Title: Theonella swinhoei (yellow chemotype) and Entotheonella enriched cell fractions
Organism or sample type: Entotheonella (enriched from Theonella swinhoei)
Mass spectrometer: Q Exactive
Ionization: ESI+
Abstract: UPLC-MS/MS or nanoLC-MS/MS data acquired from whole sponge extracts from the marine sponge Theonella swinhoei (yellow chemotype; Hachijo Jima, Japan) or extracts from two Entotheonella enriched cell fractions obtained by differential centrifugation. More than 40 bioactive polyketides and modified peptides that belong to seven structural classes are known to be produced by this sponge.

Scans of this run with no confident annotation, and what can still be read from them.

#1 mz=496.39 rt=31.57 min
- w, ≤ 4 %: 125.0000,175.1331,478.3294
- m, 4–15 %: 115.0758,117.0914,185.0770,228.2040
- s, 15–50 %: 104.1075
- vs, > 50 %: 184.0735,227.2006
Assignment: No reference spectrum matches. Formula: undetermined. Fragments with one fitting formula: 117.0914 C6H13O2+, 104.1075 C5H14NO+. Commonly read as 104.1075 (choline), though other structures fit.

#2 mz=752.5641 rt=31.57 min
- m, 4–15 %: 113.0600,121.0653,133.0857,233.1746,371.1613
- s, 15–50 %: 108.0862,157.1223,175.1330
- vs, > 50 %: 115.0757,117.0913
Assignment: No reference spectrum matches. Formula: undetermined. Fragments with one fitting formula: 121.0653 C8H9O+, 117.0913 C6H13O2+, 115.0757 C6H11O2+, 113.0600 C6H9O2+.

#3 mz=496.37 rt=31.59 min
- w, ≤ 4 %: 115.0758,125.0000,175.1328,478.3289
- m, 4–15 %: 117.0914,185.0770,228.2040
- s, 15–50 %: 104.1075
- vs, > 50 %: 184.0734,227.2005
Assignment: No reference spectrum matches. Formula: undetermined. Fragments with one fitting formula: 117.0914 C6H13O2+, 104.1075 C5H14NO+. Commonly read as 104.1075 (choline), though other structures fit.

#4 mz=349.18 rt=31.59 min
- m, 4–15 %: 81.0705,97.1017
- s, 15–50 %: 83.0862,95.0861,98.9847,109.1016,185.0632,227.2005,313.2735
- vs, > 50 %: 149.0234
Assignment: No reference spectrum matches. Formula: undetermined. Fragments with one fitting formula: 109.1016 C8H13+, 97.1017 C7H13+, 95.0861 C7H11+, 83.0862 C6H11+, 81.0705 C6H9+.

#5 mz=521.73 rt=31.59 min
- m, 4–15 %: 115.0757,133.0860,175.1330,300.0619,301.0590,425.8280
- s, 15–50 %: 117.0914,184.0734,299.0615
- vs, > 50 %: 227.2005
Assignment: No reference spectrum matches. Formula: undetermined. Fragments with one fitting formula: 117.0914 C6H13O2+, 115.0757 C6H11O2+.

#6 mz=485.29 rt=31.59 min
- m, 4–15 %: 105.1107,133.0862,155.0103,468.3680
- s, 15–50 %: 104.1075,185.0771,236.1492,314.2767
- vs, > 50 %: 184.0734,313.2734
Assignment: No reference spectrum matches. Formula: undetermined. Fragments with one fitting formula: 104.1075 C5H14NO+. Commonly read as 104.1075 (choline), though other structures fit.

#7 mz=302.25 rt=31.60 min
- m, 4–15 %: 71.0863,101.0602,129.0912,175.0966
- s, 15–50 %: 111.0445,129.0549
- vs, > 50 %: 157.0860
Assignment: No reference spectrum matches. Formula: undetermined. Fragments with one fitting formula: 101.0602 C5H9O2+, 71.0863 C5H11+.

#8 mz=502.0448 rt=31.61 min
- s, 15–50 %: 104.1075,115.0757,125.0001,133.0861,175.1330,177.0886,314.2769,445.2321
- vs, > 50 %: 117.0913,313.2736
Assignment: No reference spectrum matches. Formula: undetermined. Fragments with one fitting formula: 117.0913 C6H13O2+, 115.0757 C6H11O2+, 104.1075 C5H14NO+. Commonly read as 104.1075 (choline), though other structures fit.

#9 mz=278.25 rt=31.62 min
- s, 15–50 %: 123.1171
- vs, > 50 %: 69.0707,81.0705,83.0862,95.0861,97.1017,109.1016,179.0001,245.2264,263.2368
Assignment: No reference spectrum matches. Formula: undetermined. Fragments with one fitting formula: 123.1171 C9H15+, 109.1016 C8H13+, 97.1017 C7H13+, 95.0861 C7H11+, 83.0862 C6H11+, 81.0705 C6H9+, 69.0707 C5H9+.

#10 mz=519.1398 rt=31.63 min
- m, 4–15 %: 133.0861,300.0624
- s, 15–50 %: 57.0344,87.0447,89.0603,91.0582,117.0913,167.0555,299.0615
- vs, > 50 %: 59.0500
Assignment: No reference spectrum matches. Formula: undetermined. Fragments with one fitting formula: 117.0913 C6H13O2+, 89.0603 C4H9O2+, 87.0447 C4H7O2+, 59.0500 C3H7O+. Commonly read as 89.0603 (polyethylene glycol unit), though other structures fit.

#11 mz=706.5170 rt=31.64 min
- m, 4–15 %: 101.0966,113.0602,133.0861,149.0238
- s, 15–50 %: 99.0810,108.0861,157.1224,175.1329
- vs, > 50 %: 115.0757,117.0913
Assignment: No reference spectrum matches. Formula: undetermined. Fragments with one fitting formula: 117.0913 C6H13O2+, 115.0757 C6H11O2+, 113.0602 C6H9O2+, 101.0966 C6H13O+, 99.0810 C6H11O+.

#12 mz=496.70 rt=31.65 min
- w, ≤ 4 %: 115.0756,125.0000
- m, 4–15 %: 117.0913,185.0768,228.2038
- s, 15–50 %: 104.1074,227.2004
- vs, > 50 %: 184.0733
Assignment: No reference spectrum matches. Formula: undetermined. Fragments with one fitting formula: 117.0913 C6H13O2+, 104.1074 C5H14NO+. Commonly read as 104.1074 (choline), though other structures fit.

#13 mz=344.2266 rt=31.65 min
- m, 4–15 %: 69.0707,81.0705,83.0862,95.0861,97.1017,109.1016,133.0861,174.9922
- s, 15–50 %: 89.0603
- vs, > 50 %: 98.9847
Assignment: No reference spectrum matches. Formula: undetermined. Fragments with one fitting formula: 109.1016 C8H13+, 97.1017 C7H13+, 95.0861 C7H11+, 89.0603 C4H9O2+, 83.0862 C6H11+, 81.0705 C6H9+, 69.0707 C5H9+. Commonly read as 89.0603 (polyethylene glycol unit), though other structures fit.

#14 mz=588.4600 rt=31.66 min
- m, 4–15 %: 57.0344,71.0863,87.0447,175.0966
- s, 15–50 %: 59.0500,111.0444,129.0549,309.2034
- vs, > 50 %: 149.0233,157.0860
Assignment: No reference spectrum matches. Formula: undetermined. Fragments with one fitting formula: 129.0549 C6H9O3+, 111.0444 C6H7O2+, 87.0447 C4H7O2+, 71.0863 C5H11+, 59.0500 C3H7O+.

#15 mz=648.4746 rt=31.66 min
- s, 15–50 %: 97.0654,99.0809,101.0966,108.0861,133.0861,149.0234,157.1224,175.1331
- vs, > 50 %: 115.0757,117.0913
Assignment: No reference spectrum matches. Formula: undetermined. Fragments with one fitting formula: 117.0913 C6H13O2+, 115.0757 C6H11O2+, 101.0966 C6H13O+, 99.0809 C6H11O+, 97.0654 C6H9O+.
